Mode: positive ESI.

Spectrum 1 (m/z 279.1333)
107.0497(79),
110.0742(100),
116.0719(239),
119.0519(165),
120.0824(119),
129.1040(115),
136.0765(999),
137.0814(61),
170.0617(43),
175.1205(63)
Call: Ion C14H19N2O4+, likely [M+H]+ of C14H18N2O4; structure open. Likely class: Carboxylic acids and derivatives. Confidence 0.86. RT = 3.3 min.
Peak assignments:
170.0617 = C11H8NO+ (loss of C3H11NO3)
136.0765 = C8H10NO+ (loss of C6H9NO3)
120.0824 = C8H10N+ (loss of C6H9NO4)
116.0719 = C5H10NO2+ (loss of C9H9NO2)
107.0497 = C7H7O+ (loss of C7H12N2O3)

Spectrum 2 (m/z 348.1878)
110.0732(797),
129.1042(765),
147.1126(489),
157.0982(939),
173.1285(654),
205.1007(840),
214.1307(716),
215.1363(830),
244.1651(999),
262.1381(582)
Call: Small ions: 147.1126 C6H15N2O2+. Formula: undetermined. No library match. RT = 3.3 min

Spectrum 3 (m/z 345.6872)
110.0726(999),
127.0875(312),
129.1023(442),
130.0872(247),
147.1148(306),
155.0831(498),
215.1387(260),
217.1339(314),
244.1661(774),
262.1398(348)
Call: Small ions: 130.0872 C6H12NO2+, 127.0875 C6H11N2O+. Formula: undetermined. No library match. RT = 3.3 min

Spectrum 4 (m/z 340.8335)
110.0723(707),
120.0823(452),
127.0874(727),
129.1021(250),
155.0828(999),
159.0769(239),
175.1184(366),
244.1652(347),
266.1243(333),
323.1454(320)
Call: Small ions: 120.0823 C8H10N+. Commonly read as 120.0823 (phenylalanine immonium), though other structures fit. Formula: undetermined. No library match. RT = 3.4 min

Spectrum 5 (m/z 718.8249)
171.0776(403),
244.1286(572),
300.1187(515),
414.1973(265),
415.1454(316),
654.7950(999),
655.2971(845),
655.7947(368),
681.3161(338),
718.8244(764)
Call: Formula: undetermined. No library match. RT = 3.4 min

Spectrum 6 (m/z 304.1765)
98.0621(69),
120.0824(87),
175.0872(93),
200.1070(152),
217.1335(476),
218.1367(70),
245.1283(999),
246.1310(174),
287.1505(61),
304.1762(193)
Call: Likely N=C(N)NCCCC1NC(=O)C(Cc2ccccc2)NC1=O or a close isomer (C15H21N5O2, [M+H]+). Likely class: Carboxylic acids and derivatives. Confidence 0.75. RT = 3.4 min.
Peak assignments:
304.1762 = C15H22N5O2+ (precursor)
287.1505 = C15H19N4O2+ (loss of NH3)
175.0872 = C10H11N2O+ (loss of C5H11N3O)
120.0824 = C8H10N+ (loss of C7H12N4O2)
Structure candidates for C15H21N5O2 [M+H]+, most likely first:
75% N=C(N)NCCCC1NC(=O)C(Cc2ccccc2)NC1=O
25% something else

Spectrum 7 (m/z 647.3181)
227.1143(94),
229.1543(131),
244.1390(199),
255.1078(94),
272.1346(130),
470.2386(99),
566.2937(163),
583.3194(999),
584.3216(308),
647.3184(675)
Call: Best ion formula, uncertain: C26H47N8O9S+. Confidence 0.87. RT = 3.4 min.
Peak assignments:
647.3184 = C26H47N8O9S+ (precursor)
583.3194 = C25H43N8O8+ (loss of CH4OS)
566.2937 = C25H40N7O8+ (loss of CH7NOS)

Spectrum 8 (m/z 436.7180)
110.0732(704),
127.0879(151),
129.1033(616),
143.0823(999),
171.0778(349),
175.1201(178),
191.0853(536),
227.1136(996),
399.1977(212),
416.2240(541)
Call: Small ions: 143.0823 C6H11N2O2+, 129.1033 C6H13N2O+, 127.0879 C6H11N2O+. Formula: undetermined. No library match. RT = 3.5 min

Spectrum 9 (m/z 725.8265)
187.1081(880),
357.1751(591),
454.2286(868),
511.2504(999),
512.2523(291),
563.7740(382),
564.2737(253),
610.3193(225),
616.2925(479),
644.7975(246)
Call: Formula: undetermined. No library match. RT = 3.5 min

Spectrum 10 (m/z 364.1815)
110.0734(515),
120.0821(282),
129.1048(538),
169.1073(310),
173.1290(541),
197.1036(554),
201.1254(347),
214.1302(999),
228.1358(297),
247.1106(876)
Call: Small ions: 120.0821 C8H10N+. Commonly read as 120.0821 (phenylalanine immonium), though other structures fit. Formula: undetermined. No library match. RT = 3.5 min

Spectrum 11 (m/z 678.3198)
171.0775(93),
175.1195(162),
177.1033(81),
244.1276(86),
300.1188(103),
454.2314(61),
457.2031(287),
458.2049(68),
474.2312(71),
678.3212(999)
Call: Formula: undetermined. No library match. RT = 3.5 min

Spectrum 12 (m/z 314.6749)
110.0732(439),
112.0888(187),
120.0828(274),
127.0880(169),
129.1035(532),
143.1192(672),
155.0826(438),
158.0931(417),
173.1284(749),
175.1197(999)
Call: Formula: undetermined. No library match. RT = 3.6 min

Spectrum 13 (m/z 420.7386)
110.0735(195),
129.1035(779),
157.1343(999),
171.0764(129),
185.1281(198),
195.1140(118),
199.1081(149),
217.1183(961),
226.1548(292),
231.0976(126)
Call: Small ions: 129.1035 C6H13N2O+. Formula: undetermined. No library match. RT = 3.6 min

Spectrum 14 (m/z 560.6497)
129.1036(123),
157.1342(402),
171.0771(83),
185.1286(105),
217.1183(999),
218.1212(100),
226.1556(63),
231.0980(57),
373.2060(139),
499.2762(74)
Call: Small ions: 171.0771 C7H11N2O3+, 129.1036 C6H13N2O+. Formula: undetermined. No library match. RT = 3.6 min

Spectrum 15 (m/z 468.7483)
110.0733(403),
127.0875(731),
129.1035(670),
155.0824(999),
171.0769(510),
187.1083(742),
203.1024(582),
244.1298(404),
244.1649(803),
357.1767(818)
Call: Small ions: 171.0769 C7H11N2O3+, 129.1035 C6H13N2O+, 127.0875 C6H11N2O+. Formula: undetermined. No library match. RT = 3.6 min

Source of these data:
Sample origin: Cutibacterium acnes
Mass spectrometer: maXis
Preparation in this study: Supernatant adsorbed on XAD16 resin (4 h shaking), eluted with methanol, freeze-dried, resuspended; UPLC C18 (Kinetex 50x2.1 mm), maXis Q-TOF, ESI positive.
Run details: setting: anaerobic culture; method: C18 reversed phase, ESI positive, maXis Q-TOF; strain: KPA171202; medium: BHI liquid medium; treatment: monoculture; material: culture supernatant XAD16 extract
Study: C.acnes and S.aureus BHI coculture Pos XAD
